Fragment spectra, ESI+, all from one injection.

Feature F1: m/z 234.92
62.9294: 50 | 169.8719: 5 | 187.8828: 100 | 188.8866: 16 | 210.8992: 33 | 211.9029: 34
Likely inorganic or metal-containing ion. Estimated probability 0.80. Observed at 469 s.

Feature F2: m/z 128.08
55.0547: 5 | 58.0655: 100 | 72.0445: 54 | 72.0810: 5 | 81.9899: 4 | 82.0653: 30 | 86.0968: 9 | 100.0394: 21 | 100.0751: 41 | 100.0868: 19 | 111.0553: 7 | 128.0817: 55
Small ions: 111.0553 C5H7N2O+, 100.0868 C4H10N3+, 82.0653 C5H8N+, 72.0445 C3H6NO+, 58.0655 C3H8N+. Observed at 463 s.

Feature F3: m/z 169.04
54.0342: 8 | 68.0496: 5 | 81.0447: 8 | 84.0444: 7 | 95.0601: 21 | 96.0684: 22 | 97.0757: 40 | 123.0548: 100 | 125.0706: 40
Small ions: 95.0601 C5H7N2+. Observed at 468 s.

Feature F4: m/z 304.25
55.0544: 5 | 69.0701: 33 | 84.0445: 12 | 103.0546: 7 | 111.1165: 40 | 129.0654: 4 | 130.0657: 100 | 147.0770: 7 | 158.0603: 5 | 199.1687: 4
Small ions: 111.1165 C8H15+, 103.0546 C8H7+, 84.0445 C4H6NO+, 69.0701 C5H9+, 55.0544 C4H7+. Observed at 466 s.

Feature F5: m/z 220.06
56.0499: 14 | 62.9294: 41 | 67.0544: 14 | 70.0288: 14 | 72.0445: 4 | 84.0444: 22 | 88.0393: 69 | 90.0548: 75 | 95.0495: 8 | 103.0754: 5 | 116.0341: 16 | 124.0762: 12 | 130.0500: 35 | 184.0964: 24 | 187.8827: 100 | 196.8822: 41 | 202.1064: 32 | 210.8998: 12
Small ions: 130.0500 C5H8NO3+, 95.0495 C6H7O+, 88.0393 C3H6NO2+, 84.0444 C4H6NO+, 70.0288 C3H4NO+, 67.0544 C5H7+, 56.0499 C3H6N+. Observed at 466 s.

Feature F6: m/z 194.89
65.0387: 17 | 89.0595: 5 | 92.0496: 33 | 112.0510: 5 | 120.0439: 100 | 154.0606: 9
Unknown. Observed at 461 s.

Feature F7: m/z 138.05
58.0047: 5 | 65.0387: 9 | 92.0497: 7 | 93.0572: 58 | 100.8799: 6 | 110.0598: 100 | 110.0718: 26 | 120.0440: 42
Small ions: 65.0387 C5H5+. Observed at 460 s.

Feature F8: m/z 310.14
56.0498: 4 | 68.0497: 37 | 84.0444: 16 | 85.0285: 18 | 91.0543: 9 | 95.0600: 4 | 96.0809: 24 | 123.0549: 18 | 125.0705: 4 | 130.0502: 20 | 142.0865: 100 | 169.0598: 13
Small ions: 142.0865 C7H12NO2+, 130.0502 C5H8NO3+, 123.0549 C6H7N2O+, 96.0809 C6H10N+, 91.0543 C7H7+, 85.0285 C4H5O2+, 84.0444 C4H6NO+, 68.0497 C4H6N+. Observed at 461 s.

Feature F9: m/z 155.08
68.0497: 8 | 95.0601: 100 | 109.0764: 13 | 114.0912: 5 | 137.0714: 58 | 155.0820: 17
Small ions: 137.0714 C7H9N2O+, 109.0764 C6H9N2+, 95.0601 C5H7N2+, 68.0497 C4H6N+. Observed at 467 s.

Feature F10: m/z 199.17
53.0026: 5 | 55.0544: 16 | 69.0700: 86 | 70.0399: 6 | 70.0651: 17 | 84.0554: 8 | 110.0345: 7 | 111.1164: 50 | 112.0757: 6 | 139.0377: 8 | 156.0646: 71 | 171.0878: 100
Small ions: 111.1164 C8H15+, 69.0700 C5H9+, 55.0544 C4H7+. Observed at 467 s.

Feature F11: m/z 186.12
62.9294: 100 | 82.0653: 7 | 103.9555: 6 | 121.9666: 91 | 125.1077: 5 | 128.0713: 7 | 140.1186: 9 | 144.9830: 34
No confident match or formula. Observed at 466 s.

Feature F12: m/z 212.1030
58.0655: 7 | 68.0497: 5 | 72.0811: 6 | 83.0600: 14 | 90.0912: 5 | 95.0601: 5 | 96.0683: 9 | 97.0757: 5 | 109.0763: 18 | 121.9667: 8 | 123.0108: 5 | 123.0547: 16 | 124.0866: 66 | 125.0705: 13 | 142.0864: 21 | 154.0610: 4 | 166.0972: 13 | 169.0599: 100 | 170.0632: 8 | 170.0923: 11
Small ions: 170.0923 C7H12N3O2+, 166.0972 C8H12N3O+, 142.0864 C7H12NO2+, 124.0866 C6H10N3+, 109.0763 C6H9N2+, 97.0757 C5H9N2+, 95.0601 C5H7N2+, 83.0600 C4H7N2+, 72.0811 C4H10N+, 68.0497 C4H6N+, 58.0655 C3H8N+. Observed at 460 s.

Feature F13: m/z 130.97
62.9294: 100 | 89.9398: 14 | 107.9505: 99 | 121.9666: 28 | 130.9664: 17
Likely inorganic or metal-containing ion. Estimated probability 0.80. Observed at 464 s.

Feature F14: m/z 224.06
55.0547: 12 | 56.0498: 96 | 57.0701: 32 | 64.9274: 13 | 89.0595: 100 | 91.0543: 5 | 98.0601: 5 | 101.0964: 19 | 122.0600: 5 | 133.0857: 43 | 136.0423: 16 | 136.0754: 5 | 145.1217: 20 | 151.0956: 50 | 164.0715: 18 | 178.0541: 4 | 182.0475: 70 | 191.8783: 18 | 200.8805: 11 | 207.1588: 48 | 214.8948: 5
Small ions: 136.0754 C8H10NO+, 133.0857 C6H13O3+, 122.0600 C7H8NO+, 101.0964 C6H13O+, 89.0595 C4H9O2+, 57.0701 C4H9+, 56.0498 C3H6N+, 55.0547 C4H7+. Observed at 461 s.

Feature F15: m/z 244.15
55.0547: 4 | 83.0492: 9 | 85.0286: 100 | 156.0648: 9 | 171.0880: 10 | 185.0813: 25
Unassigned. Observed at 465 s.

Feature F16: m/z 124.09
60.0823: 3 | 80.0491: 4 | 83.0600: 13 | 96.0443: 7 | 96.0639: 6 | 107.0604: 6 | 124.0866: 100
No annotation. Observed at 463 s.

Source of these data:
Species: Homo sapiens
MS platform: Q Exactive
Preparation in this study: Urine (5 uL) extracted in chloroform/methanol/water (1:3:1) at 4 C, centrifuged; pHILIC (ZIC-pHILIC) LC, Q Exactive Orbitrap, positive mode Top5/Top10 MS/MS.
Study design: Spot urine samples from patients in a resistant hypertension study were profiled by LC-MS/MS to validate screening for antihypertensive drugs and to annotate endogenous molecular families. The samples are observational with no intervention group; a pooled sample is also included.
Sample: extract: chloroform/methanol/water (1:3:1); material: urine; method: pHILIC, Q Exactive, positive mode MS/MS; smoking: NonSmoker; clinical group: resistant hypertension patients
Project: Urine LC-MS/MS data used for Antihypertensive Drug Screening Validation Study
